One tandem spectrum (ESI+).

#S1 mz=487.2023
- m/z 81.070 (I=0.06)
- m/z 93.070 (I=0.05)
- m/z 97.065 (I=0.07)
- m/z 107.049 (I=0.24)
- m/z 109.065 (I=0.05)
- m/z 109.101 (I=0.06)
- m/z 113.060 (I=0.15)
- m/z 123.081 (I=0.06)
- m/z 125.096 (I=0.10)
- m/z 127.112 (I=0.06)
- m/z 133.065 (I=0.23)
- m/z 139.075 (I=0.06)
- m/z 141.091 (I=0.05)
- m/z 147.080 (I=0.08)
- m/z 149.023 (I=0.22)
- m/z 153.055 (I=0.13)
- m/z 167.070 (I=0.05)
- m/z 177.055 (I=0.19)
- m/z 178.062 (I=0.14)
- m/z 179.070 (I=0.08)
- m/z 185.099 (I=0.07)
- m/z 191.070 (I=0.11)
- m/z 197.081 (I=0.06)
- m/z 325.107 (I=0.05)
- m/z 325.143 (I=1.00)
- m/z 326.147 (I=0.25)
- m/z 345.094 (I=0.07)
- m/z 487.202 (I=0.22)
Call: Small ions: 153.055 C8H9O3+, 141.091 C8H13O2+, 127.112 C8H15O+, 113.060 C6H9O2+, 109.101 C8H13+, 107.049 C7H7O+, 97.065 C6H9O+, 93.070 C7H9+, 81.070 C6H9+. RT 223 s.

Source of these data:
Study organism: Bike
MS platform: Q Exactive
Preparation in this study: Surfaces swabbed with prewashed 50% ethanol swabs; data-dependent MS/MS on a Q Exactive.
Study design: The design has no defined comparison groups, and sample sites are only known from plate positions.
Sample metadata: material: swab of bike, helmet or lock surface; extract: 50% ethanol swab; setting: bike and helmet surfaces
Project: Wide MS Course Human Habitat Group 1
Repository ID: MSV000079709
